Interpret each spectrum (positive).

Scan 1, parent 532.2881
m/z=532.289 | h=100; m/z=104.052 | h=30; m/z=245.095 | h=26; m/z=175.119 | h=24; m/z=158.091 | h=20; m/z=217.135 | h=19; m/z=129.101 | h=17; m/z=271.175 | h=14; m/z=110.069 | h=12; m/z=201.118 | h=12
Formula: undetermined. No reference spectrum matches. Retention time: 3.3 min.

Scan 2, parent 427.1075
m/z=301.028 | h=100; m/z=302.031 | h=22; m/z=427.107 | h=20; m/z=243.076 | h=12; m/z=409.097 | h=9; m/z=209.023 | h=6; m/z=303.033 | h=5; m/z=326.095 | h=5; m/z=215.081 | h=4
Candidate ion formulas, none certain: C20H19N4O5S+ (100% of fragment height). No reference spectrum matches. Retention time: 6.0 min.

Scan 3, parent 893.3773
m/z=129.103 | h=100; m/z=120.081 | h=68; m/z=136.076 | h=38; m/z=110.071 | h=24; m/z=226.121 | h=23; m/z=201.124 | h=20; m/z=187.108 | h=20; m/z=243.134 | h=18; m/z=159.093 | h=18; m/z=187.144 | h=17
Formula: undetermined. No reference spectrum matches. Retention time: 6.5 min.

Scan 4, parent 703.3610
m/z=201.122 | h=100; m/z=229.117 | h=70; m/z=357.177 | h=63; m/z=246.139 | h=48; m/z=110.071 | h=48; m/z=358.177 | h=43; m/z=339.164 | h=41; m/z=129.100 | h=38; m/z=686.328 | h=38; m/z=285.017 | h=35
Ion C29H51N8O12+, likely [M+H]+ of C29H50N8O12; structure open. A better scan would help confirm this. Retention time: 3.4 min.
Peak formulas, by exact mass: 110.071 C5H8N3+ | 686.328 C29H48N7O12+ (loss of NH3)

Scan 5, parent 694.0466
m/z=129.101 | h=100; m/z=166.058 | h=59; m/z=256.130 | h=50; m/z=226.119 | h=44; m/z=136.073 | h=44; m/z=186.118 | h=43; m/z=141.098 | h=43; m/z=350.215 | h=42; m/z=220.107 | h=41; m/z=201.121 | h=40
Formula: undetermined. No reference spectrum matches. Retention time: 4.5 min.

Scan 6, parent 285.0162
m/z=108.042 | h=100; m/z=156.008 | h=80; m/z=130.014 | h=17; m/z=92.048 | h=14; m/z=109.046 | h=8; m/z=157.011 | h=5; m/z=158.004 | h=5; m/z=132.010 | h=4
Candidate ion formulas, none certain: C10H9N2O6S+ (87% of fragment height). Top candidate: [M+H]+ of C10H8N2O6S. Assuming C10H9N2O6S+: main product ions: 132.010 C4H6NO2S+, 130.014 C4H4NO4+, 108.042 C6H6NO+, 92.048 C6H6N+. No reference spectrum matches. Retention time: 3.5 min.

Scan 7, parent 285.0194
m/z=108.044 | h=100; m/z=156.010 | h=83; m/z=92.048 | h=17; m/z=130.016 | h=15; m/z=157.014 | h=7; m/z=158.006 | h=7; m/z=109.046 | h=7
[M+H]+ of C10H9ClN4O2S, probably Sulfachloropyridazine, Nc1ccc(S(=O)(=O)Nc2ccc(Cl)nn2)cc1. Class: Benzene and substituted derivatives. Retention time: 3.4 min.
Peak formulas, by exact mass: 92.048 C6H6N+ | 108.044 C6H6NO+ | 130.016 C4H5ClN3+ | 156.010 C6H6NO2S+
Structure candidates for C10H9ClN4O2S [M+H]+, most likely first: Sulfachloropyridazine, Nc1ccc(S(=O)(=O)Nc2ccc(Cl)nn2)cc1 (0.77) | Sulfaclozine, Nc1ccc(S(=O)(=O)Nc2cncc(Cl)n2)cc1 (0.04) | something else (0.19)

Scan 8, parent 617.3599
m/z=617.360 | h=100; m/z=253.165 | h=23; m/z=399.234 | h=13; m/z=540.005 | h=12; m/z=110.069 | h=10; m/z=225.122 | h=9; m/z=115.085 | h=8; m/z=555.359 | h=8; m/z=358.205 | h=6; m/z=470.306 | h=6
Ion formula probably C26H49N8O9+. Retention time: 3.1 min.
Peak formulas, by exact mass: 110.069 C5H8N3+ | 115.085 C5H11N2O+ | 555.359 C25H47N8O6+ (loss of CH2O3) | 617.360 C26H49N8O9+ precursor

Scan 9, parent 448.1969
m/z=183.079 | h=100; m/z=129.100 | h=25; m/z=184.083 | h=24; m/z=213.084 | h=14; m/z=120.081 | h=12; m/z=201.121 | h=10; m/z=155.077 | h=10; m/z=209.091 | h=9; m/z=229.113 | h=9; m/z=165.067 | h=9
Ion formula probably C23H30NO8+. Retention time: 4.0 min.
Peak formulas, by exact mass: 183.079 C13H11O+
Structure candidates for C23H29NO8 [M+H]+, most likely first: C[N+](C)(CCOC(c1ccccc1)c1ccc(O)cc1)C1OC(C(=O)[O-])C(O)C(O)C1O (in silico) (0.07) | C[N+](C)(CCOC(c1ccccc1)c1ccccc1O)C1OC(C(=O)[O-])C(O)C(O)C1O (in silico) (0.05) | something else (0.88)

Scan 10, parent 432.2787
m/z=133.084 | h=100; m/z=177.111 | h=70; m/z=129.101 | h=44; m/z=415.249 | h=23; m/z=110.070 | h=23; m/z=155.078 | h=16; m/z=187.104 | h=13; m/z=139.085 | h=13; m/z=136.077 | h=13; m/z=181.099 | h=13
Composition C18H42NO10+; not identified further. A better scan would help confirm this. Retention time: 3.2 min.
Peak formulas, by exact mass: 133.084 C6H13O3+ | 177.111 C8H17O4+ | 181.099 C14H13+ | 415.249 C18H39O10+ (loss of NH3)

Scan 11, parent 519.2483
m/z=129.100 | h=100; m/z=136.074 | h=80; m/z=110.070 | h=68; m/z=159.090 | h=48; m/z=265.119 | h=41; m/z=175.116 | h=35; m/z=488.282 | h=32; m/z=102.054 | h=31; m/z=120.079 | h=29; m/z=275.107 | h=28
Small ions: 102.054 C4H8NO2+. Formula: undetermined. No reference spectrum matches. Retention time: 3.1 min.

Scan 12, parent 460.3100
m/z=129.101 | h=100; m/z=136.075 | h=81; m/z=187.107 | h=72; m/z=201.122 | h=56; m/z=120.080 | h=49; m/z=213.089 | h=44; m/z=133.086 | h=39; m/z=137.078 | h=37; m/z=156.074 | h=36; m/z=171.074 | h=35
Formula: undetermined. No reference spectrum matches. Retention time: 3.2 min.

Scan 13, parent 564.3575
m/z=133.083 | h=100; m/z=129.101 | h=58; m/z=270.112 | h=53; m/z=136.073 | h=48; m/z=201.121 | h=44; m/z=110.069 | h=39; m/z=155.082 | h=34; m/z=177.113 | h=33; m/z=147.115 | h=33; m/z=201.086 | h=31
Composition C24H54NO13+; not identified further. A better scan would help confirm this. Retention time: 3.8 min.

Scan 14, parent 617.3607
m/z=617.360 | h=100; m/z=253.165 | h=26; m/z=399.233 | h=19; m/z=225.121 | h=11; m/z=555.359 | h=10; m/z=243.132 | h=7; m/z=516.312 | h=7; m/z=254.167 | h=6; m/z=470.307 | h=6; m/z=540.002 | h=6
Ion formula probably C26H49N8O9+. Retention time: 3.2 min.
Peak formulas, by exact mass: 516.312 C22H42N7O7+ | 555.359 C25H47N8O6+ (loss of CH2O3) | 617.360 C26H49N8O9+ precursor

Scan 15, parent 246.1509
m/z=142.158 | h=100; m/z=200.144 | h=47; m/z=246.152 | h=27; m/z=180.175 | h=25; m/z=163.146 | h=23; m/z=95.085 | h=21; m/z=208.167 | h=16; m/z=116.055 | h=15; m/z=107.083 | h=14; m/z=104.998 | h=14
Ion formula probably C12H24NO2S+. A better scan would help confirm this. Retention time: 6.0 min.
Peak formulas, by exact mass: 95.085 C7H11+ | 107.083 C8H11+ | 142.158 C9H20N+ | 163.146 C12H19+ (loss of H5NO2S) | 180.175 C12H22N+ (loss of H2O2S) | 200.144 C11H22NS+ (loss of CH2O2) | 246.152 C12H24NO2S+ precursor

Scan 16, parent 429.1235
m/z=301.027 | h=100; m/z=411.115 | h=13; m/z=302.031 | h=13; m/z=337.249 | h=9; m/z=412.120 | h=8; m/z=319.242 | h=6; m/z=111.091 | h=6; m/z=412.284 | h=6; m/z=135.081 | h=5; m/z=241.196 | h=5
Ion C17H19F6N2O4+, likely [M+H]+ of C17H18F6N2O4; structure open. Class: Benzene and substituted derivatives. A better scan would help confirm this. Retention time: 6.2 min.
Peak formulas, by exact mass: 111.091 C6H11N2+ | 135.081 C6H12FO2+ | 411.115 C17H17F6N2O3+ (loss of H2O)
Structure candidates for C17H18F6N2O4 [M+H]+, most likely first: O=C(NCC1(O)C=CNCC1)c1cc(OCC(F)(F)F)ccc1OCC(F)(F)F (in silico) (0.05) | O=C(NC1CCCCC1=NO)c1cc(OCC(F)(F)F)ccc1OCC(F)(F)F (in silico) (0.03) | O=C(NCC1CCCC=[N+]1[O-])c1cc(OCC(F)(F)F)ccc1OCC(F)(F)F (in silico) (0.03) | something else (0.89)

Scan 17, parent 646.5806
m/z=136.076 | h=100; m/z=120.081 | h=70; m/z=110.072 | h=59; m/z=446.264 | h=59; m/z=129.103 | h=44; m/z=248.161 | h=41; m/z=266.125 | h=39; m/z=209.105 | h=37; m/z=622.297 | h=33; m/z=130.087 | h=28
Small ions: 130.087 C6H12NO2+. Formula: undetermined. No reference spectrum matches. Retention time: 5.5 min.

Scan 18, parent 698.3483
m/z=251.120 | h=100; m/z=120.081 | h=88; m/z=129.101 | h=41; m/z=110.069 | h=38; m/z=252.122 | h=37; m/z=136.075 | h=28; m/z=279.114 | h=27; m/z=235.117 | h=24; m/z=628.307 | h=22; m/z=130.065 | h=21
Small ions: 130.065 C9H8N+. Often a marker: 130.065 (indole methylene); isomers are possible. Formula: undetermined. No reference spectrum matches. Retention time: 5.8 min.

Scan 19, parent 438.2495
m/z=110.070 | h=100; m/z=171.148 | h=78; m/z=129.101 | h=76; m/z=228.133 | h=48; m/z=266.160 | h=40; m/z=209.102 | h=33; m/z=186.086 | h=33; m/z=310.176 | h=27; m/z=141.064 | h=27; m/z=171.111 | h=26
Formula: undetermined. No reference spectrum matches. Retention time: 3.7 min.

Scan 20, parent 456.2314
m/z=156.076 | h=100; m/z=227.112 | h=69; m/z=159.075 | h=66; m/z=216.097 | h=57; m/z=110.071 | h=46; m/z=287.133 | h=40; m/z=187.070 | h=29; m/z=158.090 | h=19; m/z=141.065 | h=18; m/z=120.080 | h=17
Formula: undetermined. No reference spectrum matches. Retention time: 3.1 min.

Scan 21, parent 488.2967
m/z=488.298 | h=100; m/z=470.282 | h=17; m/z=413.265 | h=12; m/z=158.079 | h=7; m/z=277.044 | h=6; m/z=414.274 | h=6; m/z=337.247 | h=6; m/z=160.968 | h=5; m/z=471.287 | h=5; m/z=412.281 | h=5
Ion formula probably C26H43NNaO6+. Retention time: 6.3 min.
Peak formulas, by exact mass: 337.247 C22H34NaO+ | 470.282 C26H41NNaO5+ (loss of H2O) | 488.298 C26H43NNaO6+ precursor
Structure candidates for C26H43NO6 [M+Na]+, most likely first: glycocholic acid, CC(CCC(=O)NCC(=O)O)C1CCC2C3C(O)CC4CC(O)CCC4(C)C3CC(O)C12C (0.07) | CC(CCC(=O)NCC(=O)O)C1CCC2C3CC(O)C4CC(O)CCC4(C)C3CC(O)C12C (0.03) | something else (0.90)

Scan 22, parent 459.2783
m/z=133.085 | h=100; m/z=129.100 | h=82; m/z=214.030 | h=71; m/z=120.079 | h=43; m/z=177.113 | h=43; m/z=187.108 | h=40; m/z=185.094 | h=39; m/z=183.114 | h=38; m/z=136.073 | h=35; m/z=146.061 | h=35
Composition C20H43O11+; not identified further. A better scan would help confirm this. Some main peaks are unassigned, so the spectrum may be mixed. Retention time: 3.4 min.

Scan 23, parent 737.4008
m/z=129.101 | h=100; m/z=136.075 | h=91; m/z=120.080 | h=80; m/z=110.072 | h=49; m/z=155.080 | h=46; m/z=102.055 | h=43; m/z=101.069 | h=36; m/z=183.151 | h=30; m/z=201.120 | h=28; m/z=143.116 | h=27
Small ions: 102.055 C4H8NO2+, 101.069 C4H9N2O+. Formula: undetermined. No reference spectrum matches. Retention time: 5.9 min.

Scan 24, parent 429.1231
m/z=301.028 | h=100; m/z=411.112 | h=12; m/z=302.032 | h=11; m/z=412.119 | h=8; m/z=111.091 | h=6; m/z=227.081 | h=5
Ion C17H19F6N2O4+, likely [M+H]+ of C17H18F6N2O4; structure open. Class: Benzene and substituted derivatives. Retention time: 6.2 min.
Peak formulas, by exact mass: 111.091 C6H11N2+ | 411.112 C17H17F6N2O3+ (loss of H2O)
Structure candidates for C17H18F6N2O4 [M+H]+, most likely first: O=C(NCC1(O)C=CNCC1)c1cc(OCC(F)(F)F)ccc1OCC(F)(F)F (in silico) (0.07) | O=C(NC1CCCCC1=NO)c1cc(OCC(F)(F)F)ccc1OCC(F)(F)F (in silico) (0.05) | O=C(NCC1CCCC=[N+]1[O-])c1cc(OCC(F)(F)F)ccc1OCC(F)(F)F (in silico) (0.05) | something else (0.83)

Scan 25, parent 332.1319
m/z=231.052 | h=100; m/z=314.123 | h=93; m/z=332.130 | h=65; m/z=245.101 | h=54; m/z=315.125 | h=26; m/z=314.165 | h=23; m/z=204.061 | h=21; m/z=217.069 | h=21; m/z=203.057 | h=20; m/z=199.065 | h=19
Precursor loses H2O to 314.123. Candidate ion formulas, none certain: C14H22NO8+ (70% of fragment height). Top candidate: [M+H]+ of C14H21NO8. Assuming C14H22NO8+: peaks explained: 314.123 C14H20NO7+, 245.101 C11H17O6+, 217.069 C9H13O6+. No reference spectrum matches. Retention time: 4.4 min.

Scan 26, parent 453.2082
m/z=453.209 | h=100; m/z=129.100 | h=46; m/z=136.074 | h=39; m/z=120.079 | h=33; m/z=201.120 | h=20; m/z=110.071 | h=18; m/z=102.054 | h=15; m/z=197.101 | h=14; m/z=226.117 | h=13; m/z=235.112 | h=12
Small ions: 102.054 C4H8NO2+. Formula: undetermined. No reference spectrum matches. Retention time: 3.3 min.

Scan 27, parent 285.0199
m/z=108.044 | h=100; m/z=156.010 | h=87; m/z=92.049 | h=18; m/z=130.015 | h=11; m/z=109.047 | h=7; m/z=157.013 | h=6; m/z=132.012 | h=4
[M+H]+ of C10H9ClN4O2S, probably Sulfachloropyridazine, Nc1ccc(S(=O)(=O)Nc2ccc(Cl)nn2)cc1. Class: Benzene and substituted derivatives. Retention time: 3.5 min.
Peak formulas, by exact mass: 92.049 C6H6N+ | 108.044 C6H6NO+ | 130.015 C4H5ClN3+ | 132.012 C4H6NO2S+ | 156.010 C6H6NO2S+
Structure candidates for C10H9ClN4O2S [M+H]+, most likely first: Sulfachloropyridazine, Nc1ccc(S(=O)(=O)Nc2ccc(Cl)nn2)cc1 (0.78) | Sulfaclozine, Nc1ccc(S(=O)(=O)Nc2cncc(Cl)n2)cc1 (0.04) | something else (0.18)

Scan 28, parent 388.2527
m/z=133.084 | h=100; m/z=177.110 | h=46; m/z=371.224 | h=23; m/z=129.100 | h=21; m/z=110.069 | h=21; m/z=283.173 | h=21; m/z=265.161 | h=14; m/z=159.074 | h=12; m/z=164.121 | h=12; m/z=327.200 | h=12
[M+NH4]+ of C16H34O9, probably Octaethylene glycol, OCCOCCOCCOCCOCCOCCOCCOCCO. Retention time: 3.1 min.
Peak formulas, by exact mass: 133.084 C6H13O3+ | 177.110 C8H17O4+ | 283.173 C12H27O7+ | 327.200 C14H31O8+ (loss of C2H7NO) | 371.224 C16H35O9+ (loss of NH3)
Structure candidates for C16H34O9 [M+NH4]+, most likely first: Octaethylene glycol, OCCOCCOCCOCCOCCOCCOCCOCCO (0.85) | something else (0.15)

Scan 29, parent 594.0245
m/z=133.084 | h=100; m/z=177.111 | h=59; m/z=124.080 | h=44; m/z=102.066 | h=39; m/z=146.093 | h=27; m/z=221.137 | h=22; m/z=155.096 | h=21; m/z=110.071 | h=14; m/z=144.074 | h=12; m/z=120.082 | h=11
Small ions: 144.074 C5H10N3O2+. Formula: undetermined. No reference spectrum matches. Retention time: 5.6 min.

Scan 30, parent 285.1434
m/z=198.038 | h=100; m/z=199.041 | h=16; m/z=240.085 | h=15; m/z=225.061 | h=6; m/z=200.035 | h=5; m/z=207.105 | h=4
Precursor loses C2H7N to 240.085. Candidate ion formulas, none certain: C13H21N2O5+ (61% of fragment height); C14H25N2S2+ (66% of fragment height). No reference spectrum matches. Retention time: 5.5 min.

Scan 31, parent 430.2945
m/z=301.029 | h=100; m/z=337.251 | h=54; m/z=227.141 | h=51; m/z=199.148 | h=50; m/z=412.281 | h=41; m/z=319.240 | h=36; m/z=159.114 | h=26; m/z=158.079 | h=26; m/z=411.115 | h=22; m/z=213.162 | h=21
Composition C26H40NO4+; not identified further. Retention time: 6.2 min.
Peak formulas, by exact mass: 158.079 C7H12NO3+ | 199.148 C15H19+ | 213.162 C16H21+ | 227.141 C16H19O+ | 319.240 C24H31+ | 337.251 C24H33O+ (loss of C2H7NO3) | 412.281 C26H38NO3+ (loss of H2O)

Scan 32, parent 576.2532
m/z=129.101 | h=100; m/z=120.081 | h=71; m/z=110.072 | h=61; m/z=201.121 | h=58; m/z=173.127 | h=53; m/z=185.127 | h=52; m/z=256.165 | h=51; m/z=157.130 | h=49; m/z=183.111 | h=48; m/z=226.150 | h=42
Formula: undetermined. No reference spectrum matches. Retention time: 4.3 min.

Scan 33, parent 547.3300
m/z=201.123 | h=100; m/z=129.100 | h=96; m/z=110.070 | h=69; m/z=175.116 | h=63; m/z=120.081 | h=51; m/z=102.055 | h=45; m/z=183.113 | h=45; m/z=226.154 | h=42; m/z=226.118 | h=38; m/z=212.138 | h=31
Small ions: 102.055 C4H8NO2+. Formula: undetermined. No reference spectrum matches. Retention time: 3.8 min.

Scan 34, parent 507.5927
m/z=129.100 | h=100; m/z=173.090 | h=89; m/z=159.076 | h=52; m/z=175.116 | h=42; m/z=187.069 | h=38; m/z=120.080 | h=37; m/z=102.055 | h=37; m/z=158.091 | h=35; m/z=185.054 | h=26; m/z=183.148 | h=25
Small ions: 102.055 C4H8NO2+. Formula: undetermined. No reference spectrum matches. Retention time: 3.4 min.

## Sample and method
Organism or sample type: Homo sapiens
Mass spectrometer: maXis
Preparation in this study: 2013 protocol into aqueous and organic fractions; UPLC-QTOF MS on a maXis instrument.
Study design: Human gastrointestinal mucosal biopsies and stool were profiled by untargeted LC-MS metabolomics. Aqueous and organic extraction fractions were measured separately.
Method: aqueous extract, maXis
Material: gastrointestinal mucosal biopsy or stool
Title: Human dataset
Tags: Human, Gastrointestinal tract
